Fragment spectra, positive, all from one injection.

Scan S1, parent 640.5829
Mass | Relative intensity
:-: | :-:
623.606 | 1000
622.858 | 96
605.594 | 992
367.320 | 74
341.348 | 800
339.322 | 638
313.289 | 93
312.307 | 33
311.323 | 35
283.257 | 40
Ion formula probably C39H78NO5+. Much of the strong signal is not assigned to this ion. Observed at 61.6 min.

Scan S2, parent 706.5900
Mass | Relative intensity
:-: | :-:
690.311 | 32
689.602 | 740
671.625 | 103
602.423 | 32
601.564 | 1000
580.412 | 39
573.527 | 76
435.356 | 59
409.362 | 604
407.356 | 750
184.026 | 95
Ion formula C43H80NO6+; adduct and structure open. This scan alone may not settle the call. Observed at 61.7 min.

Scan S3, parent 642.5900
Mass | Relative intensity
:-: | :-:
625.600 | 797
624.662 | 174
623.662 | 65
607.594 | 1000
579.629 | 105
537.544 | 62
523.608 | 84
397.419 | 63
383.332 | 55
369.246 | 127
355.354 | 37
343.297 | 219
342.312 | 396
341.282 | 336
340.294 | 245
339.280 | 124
Ion formula probably C39H78NO5+. What was isolated is the M+2 isotope of that ion. Observed at 61.7 min.

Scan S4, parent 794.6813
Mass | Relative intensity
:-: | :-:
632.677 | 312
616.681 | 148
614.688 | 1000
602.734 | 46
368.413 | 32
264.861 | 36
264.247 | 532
Ion formula C48H92NO7+; adduct and structure open. This scan alone may not settle the call. Observed at 61.8 min.

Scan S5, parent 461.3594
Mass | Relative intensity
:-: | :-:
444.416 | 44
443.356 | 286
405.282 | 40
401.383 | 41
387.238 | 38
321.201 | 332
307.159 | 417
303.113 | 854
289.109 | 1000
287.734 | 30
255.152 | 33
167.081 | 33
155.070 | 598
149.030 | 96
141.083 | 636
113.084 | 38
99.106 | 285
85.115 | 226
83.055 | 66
Ion formula C29H49O4+; adduct and structure open. This scan alone may not settle the call. Much of the strong signal is not assigned to this ion. Observed at 61.8 min.

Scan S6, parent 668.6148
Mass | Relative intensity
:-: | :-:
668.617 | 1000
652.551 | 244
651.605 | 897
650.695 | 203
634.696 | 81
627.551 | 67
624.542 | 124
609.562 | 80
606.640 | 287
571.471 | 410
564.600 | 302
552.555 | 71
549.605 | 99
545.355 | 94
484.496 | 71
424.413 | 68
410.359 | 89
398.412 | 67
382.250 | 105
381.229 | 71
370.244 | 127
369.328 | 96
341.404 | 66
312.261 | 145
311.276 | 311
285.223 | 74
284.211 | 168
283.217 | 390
Ion formula probably C41H82NO5+. Much of the strong signal is not assigned to this ion. Observed at 61.8 min.

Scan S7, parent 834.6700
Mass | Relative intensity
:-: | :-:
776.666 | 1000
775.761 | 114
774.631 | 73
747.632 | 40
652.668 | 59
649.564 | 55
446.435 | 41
Ion formula probably C48H93NNaO8+. This ion alone may not settle the call. Observed at 61.8 min.

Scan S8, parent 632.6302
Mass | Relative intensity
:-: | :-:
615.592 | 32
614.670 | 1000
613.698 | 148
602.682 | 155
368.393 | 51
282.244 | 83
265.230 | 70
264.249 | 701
Ion formula C42H82NO2+; adduct and structure open. This scan alone may not settle the call. Much of the strong signal is not assigned to this ion. Observed at 61.9 min.

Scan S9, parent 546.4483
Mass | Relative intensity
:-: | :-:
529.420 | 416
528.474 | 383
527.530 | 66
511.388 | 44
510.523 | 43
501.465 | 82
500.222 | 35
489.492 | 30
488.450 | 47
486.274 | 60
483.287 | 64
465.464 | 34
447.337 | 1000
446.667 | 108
Ion formula C34H60NO4+; adduct and structure open. This scan alone may not settle the call. Observed at 61.9 min.

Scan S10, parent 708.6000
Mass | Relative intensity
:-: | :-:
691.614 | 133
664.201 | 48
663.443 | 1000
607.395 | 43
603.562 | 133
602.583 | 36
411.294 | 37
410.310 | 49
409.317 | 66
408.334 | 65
Ion formula probably C43H80NO6+. What was isolated is the M+2 isotope of that ion. Observed at 61.9 min.

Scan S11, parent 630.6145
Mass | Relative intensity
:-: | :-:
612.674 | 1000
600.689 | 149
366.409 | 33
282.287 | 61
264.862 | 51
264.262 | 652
Ion formula C42H80NO2+; adduct and structure open. This scan alone may not settle the call. Much of the strong signal is not assigned to this ion. Observed at 61.9 min.

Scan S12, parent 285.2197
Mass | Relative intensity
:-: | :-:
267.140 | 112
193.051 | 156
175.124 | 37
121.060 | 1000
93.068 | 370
Ion formula probably C20H29O+. Much of the strong signal is not assigned to this ion. Observed at 62.0 min.

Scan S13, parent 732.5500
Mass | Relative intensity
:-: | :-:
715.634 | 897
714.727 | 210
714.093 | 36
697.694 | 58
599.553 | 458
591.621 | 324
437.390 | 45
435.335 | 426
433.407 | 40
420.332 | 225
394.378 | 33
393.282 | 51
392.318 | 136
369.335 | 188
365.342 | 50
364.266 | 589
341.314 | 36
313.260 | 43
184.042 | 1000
Tentatively the lipid PA 37:2 (C40H75O8P, [M+NH4]+). Observed at 62.0 min.

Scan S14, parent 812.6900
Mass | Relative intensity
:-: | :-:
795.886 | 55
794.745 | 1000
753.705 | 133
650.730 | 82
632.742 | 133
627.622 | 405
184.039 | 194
Ion formula probably C48H94NO8+. This scan alone may not settle the call. Much of the strong signal is not assigned to this ion. Observed at 62.0 min.

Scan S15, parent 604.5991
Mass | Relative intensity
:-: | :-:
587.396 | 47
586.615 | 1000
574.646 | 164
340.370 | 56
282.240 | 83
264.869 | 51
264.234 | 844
Ion formula C40H78NO2+; adduct and structure open. This scan alone may not settle the call. Much of the strong signal is not assigned to this ion. Observed at 62.1 min.

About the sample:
Organism: Mus musculus
Instrument: LTQ Orbitrap Velos
Sample: material: lung; time: 2 days; method: lipidomics LC-MS/MS positive mode, LTQ Orbitrap Velos
Project: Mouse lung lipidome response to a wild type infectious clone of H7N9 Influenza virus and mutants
